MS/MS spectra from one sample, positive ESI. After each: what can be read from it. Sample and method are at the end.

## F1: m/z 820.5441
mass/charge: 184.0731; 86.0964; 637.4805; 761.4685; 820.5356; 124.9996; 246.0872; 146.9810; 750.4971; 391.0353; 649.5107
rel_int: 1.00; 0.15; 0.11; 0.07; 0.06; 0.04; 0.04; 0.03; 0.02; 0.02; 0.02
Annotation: Likely the lipid PC 38:7;O (C46H78NO9P, [M+H]+). Eluted at 9.3 min.

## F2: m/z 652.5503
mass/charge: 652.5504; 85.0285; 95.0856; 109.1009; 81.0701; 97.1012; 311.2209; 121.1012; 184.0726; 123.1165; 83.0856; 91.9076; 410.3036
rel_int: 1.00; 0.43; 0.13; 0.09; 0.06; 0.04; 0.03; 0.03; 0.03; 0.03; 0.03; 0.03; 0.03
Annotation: Fragments: 311.2209 C18H31O4+, 109.1009 C8H13+, 97.1012 C7H13+, 95.0856 C7H11+, 85.0285 C4H5O2+, 81.0701 C6H9+. C39H74NO6+; most likely C39H74NO6 as [M]+. No structure assigned. Eluted at 9.4 min.

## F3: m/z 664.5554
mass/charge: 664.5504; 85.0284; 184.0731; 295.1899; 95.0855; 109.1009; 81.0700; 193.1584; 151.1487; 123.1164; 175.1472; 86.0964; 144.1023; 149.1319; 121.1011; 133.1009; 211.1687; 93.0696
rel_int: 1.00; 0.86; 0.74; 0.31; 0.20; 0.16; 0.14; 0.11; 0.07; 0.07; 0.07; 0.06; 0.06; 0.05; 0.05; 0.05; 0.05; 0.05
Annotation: By mass alone: 151.1487 C11H19+, 144.1023 C7H14NO2+, 123.1164 C9H15+, 109.1009 C8H13+, 95.0855 C7H11+, 86.0964 C5H12N+, 85.0284 C4H5O2+, 81.0700 C6H9+. Eluted at 9.5 min.

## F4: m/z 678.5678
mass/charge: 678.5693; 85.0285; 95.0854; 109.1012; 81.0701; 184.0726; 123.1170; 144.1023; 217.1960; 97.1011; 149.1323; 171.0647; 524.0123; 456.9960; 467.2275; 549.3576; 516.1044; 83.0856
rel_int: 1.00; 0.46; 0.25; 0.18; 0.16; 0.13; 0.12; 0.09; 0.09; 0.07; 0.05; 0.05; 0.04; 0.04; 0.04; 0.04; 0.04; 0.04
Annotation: Ion formula probably C41H76NO6+. This spectrum alone may not be enough to confirm it. Eluted at 9.5 min.

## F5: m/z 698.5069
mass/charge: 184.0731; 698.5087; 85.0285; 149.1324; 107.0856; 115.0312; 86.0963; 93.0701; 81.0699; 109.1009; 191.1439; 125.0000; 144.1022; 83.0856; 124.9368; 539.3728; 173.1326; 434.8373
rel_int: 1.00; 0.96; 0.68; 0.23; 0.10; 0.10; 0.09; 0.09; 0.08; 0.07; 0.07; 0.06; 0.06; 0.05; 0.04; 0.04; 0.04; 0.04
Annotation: By mass alone: 149.1324 C11H17+, 144.1022 C7H14NO2+, 109.1009 C8H13+, 107.0856 C8H11+, 93.0701 C7H9+, 86.0963 C5H12N+, 85.0285 C4H5O2+, 81.0699 C6H9+. Eluted at 9.6 min.

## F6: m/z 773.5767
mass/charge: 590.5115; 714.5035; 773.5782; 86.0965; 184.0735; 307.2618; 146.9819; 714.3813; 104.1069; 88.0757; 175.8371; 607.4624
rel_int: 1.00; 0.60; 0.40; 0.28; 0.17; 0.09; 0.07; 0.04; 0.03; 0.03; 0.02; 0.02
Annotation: Neutral losses: C3H9N to 714.5035. By mass alone: 86.0965 C5H12N+. Eluted at 9.7 min.

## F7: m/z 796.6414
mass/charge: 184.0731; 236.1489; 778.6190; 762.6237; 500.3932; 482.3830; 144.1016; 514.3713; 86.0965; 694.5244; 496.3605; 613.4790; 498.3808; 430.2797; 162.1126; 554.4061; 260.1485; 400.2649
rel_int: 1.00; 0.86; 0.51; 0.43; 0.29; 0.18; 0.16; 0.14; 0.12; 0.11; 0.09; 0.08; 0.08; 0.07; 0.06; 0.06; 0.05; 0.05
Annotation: By mass alone: 162.1126 C7H16NO3+, 144.1016 C7H14NO2+, 86.0965 C5H12N+. Eluted at 9.7 min.

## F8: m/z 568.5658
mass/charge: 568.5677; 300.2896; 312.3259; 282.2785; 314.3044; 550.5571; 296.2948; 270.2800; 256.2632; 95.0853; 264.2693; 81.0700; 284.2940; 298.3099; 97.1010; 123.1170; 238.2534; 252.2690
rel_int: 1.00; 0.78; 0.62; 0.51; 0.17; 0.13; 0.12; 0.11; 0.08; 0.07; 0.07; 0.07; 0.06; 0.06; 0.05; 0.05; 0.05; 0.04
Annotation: Likely the lipid Cer 36:0;O2 (C36H73NO3, [M+H]+). Eluted at 9.8 min.

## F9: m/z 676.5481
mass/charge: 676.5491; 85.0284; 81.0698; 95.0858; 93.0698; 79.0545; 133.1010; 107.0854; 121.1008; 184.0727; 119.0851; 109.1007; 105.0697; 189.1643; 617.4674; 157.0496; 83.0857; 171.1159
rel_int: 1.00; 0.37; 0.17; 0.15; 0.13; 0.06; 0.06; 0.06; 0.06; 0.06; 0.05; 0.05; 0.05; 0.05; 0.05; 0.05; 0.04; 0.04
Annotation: Tentative formulas, best first: C36H74N3O8+ (score 0.08, explains 85%). By mass alone: 133.1010 C10H13+, 121.1008 C9H13+, 107.0854 C8H11+, 95.0858 C7H11+, 93.0698 C7H9+, 85.0284 C4H5O2+, 81.0698 C6H9+, 79.0545 C6H7+. Eluted at 9.8 min.

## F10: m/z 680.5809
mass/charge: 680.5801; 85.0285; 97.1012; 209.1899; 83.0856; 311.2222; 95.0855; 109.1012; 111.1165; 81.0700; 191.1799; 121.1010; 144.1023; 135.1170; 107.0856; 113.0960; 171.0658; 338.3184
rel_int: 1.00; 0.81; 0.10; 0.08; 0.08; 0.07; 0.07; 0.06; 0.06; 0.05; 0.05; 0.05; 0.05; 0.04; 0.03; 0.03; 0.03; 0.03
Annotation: Tentative formulas, best first: C41H78NO6+ (score 0.66, explains 94%). By mass alone: 121.1010 C9H13+, 111.1165 C8H15+, 109.1012 C8H13+, 97.1012 C7H13+, 95.0855 C7H11+, 85.0285 C4H5O2+, 83.0856 C6H11+, 81.0700 C6H9+. Eluted at 9.8 min.

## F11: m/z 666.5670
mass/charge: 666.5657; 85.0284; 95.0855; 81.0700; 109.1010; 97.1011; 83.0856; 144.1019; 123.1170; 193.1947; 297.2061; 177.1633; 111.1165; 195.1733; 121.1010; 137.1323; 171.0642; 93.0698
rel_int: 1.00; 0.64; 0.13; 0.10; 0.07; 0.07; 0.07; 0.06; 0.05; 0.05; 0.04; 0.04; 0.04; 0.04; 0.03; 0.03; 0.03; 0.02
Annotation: Tentative formulas, best first: C40H76NO6+ (score 0.90, explains 93%). By mass alone: 144.1019 C7H14NO2+, 123.1170 C9H15+, 109.1010 C8H13+, 97.1011 C7H13+, 95.0855 C7H11+, 85.0284 C4H5O2+, 83.0856 C6H11+, 81.0700 C6H9+. Eluted at 9.9 min.

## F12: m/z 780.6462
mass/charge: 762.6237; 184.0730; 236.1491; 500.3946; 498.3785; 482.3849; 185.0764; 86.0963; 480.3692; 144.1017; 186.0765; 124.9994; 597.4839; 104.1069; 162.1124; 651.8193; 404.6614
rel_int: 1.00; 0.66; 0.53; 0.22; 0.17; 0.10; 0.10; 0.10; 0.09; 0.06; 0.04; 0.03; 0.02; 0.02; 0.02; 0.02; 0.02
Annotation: By mass alone: 144.1017 C7H14NO2+, 86.0963 C5H12N+. Eluted at 9.9 min.

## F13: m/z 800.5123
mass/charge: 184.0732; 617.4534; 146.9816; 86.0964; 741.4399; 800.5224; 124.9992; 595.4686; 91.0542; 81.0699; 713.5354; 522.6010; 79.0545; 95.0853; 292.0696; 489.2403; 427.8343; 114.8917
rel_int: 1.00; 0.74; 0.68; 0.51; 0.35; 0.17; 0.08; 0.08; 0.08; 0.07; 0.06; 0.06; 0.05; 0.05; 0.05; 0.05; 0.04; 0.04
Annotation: Neutral losses: C3H9N to 741.4399. By mass alone: 91.0542 C7H7+, 86.0964 C5H12N+, 81.0699 C6H9+, 79.0545 C6H7+. Eluted at 9.9 min.

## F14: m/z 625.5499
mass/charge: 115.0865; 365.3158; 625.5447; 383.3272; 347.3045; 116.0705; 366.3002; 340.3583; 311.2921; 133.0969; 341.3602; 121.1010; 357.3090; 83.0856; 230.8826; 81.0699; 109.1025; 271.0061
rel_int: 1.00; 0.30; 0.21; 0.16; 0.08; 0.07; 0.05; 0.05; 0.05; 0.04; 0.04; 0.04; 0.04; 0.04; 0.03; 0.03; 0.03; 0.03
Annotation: C37H73N2O5+; most likely C37H72N2O5 as [M+H]+. No structure assigned. Likely class: Carboxylic acids and derivatives. Eluted at 10.0 min.
Chance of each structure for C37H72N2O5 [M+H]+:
  Ornithine-containing lipid, CC(C)CCCCCCCCCCCC(=O)OC(CCCCCCCCCCCC(C)C)CC(=O)NC(CCCN)C(=O)O 13%
  something else 87%

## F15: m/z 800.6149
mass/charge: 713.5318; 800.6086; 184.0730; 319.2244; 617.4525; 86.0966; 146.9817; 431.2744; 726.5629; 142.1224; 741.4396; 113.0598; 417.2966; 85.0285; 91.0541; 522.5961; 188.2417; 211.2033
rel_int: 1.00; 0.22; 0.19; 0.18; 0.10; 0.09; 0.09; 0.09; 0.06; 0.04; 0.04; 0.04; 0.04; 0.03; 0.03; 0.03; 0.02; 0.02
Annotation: Ion formula probably C45H87NO8P+. This scan alone may not settle the call. Eluted at 10.1 min.

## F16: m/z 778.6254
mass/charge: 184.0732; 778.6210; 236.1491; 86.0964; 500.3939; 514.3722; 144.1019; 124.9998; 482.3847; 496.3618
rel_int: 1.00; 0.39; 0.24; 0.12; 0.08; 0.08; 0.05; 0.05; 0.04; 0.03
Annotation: By mass alone: 144.1019 C7H14NO2+, 86.0964 C5H12N+. Eluted at 10.1 min.

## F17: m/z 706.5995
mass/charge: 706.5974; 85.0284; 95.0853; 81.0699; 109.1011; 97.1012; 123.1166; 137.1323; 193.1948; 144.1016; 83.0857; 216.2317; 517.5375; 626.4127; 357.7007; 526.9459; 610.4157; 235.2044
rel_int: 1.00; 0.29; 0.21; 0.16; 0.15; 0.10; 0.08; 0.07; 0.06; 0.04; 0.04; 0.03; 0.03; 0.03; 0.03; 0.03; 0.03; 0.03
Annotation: Peaks explained: 109.1011 C8H13+, 95.0853 C7H11+, 85.0284 C4H5O2+, 81.0699 C6H9+. Ion formula probably C43H80NO6+. Eluted at 10.5 min.

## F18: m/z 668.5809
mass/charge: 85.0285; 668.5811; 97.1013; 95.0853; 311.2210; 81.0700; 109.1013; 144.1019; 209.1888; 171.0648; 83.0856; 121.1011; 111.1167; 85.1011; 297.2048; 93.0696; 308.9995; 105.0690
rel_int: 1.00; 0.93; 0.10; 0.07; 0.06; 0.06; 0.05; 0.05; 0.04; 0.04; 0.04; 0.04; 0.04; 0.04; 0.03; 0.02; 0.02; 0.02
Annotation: Tentative formulas, best first: C40H78NO6+ (score 0.62, explains 84%). By mass alone: 109.1013 C8H13+, 97.1013 C7H13+, 95.0853 C7H11+, 85.0285 C4H5O2+, 81.0700 C6H9+. Eluted at 10.6 min.

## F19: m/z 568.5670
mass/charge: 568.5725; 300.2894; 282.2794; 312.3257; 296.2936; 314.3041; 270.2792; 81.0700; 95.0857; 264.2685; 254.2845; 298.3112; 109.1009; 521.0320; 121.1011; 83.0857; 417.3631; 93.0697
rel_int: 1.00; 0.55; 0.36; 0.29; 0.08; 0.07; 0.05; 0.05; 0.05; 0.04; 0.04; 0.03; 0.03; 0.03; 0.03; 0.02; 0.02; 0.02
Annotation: Tentative formulas, best first: C36H74NO3+ (score 0.86, explains 88%). Top candidate: [M+H]+ of C36H73NO3. Under C36H74NO3+: main product ions: 312.3257 C20H42NO+, 300.2894 C18H38NO2+, 296.2936 C19H38NO+, 282.2794 C18H36NO+. Eluted at 10.6 min.

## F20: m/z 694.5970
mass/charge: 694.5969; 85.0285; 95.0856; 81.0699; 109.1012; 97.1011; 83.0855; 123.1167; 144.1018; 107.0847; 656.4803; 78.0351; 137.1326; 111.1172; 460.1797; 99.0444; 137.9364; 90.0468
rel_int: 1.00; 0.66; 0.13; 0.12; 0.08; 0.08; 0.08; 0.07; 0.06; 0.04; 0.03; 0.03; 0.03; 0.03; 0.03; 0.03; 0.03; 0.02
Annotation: Peaks explained: 109.1012 C8H13+, 95.0856 C7H11+, 85.0285 C4H5O2+, 81.0699 C6H9+. C42H80NO6+; most likely C42H80NO6 as [M]+. No structure assigned. Eluted at 10.9 min.

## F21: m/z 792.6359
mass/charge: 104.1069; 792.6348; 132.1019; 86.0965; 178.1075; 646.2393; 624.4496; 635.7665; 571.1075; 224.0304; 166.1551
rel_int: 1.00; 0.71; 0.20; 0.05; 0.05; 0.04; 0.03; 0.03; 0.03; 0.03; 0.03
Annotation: Ion formula probably C47H86NO8+. Eluted at 10.9 min.

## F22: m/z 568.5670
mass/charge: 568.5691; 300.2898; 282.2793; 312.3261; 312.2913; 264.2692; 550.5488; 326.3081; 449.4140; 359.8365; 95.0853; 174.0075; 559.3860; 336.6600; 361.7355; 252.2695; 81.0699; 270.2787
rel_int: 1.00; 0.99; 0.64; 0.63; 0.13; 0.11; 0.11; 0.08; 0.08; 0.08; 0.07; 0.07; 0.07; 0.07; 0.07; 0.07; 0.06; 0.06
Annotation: Likely the lipid Cer 36:0;O2 (C36H73NO3, [M+H]+). Eluted at 11.4 min.

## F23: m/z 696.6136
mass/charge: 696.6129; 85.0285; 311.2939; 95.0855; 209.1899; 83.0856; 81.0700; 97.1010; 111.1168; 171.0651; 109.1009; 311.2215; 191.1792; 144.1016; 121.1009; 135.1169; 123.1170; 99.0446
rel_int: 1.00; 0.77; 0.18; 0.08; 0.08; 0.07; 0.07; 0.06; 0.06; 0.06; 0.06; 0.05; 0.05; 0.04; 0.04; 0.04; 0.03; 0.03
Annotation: Ion formula probably C42H82NO6+. This spectrum alone may not be enough to confirm it. Eluted at 11.6 min.

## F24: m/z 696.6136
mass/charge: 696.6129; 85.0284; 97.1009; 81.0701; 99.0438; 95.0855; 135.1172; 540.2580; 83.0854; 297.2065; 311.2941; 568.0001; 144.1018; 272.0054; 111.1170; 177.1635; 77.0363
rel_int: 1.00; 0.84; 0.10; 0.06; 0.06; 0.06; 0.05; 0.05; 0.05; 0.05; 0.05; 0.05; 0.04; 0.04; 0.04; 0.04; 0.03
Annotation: Ion formula probably C42H82NO6+. Eluted at 12.2 min.

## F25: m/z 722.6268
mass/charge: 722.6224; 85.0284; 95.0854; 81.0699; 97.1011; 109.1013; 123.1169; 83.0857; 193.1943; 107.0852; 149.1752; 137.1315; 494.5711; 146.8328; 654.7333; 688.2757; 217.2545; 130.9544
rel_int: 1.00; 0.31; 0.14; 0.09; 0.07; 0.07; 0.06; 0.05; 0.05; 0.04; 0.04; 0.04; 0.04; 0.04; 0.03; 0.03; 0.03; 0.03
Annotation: Tentative formulas, best first: C44H84NO6+ (score 0.38, explains 65%). By mass alone: 123.1169 C9H15+, 109.1013 C8H13+, 107.0852 C8H11+, 97.1011 C7H13+, 95.0854 C7H11+, 85.0284 C4H5O2+, 83.0857 C6H11+, 81.0699 C6H9+. Eluted at 12.5 min.

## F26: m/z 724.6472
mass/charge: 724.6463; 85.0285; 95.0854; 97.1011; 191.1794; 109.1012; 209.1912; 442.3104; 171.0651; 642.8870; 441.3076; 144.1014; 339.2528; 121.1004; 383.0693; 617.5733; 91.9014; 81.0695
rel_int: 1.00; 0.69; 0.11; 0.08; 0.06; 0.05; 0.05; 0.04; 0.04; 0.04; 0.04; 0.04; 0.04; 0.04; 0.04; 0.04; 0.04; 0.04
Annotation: Tentative formulas, best first: C44H86NO6+ (score 0.38, explains 71%). By mass alone: 109.1012 C8H13+, 97.1011 C7H13+, 95.0854 C7H11+, 85.0285 C4H5O2+, 81.0695 C6H9+. Eluted at 13.2 min.

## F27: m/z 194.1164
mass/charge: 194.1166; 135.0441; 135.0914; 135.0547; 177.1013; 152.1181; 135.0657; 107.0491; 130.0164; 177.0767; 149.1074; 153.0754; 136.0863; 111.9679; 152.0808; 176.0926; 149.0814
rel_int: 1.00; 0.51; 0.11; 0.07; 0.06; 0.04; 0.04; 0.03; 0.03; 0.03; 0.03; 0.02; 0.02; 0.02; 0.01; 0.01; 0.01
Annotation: Ion formula probably C11H16NO2+. Eluted at 13.7 min.
Chance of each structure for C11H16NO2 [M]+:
  (4-carboxyphenyl)methyl-trimethylazanium, C[N+](C)(C)Cc1ccc(C(=O)O)cc1 26%
  something else 74%

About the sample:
Sample origin: Tunicata
Acquired on: 6545 Q-TOF LC/MS
Preparation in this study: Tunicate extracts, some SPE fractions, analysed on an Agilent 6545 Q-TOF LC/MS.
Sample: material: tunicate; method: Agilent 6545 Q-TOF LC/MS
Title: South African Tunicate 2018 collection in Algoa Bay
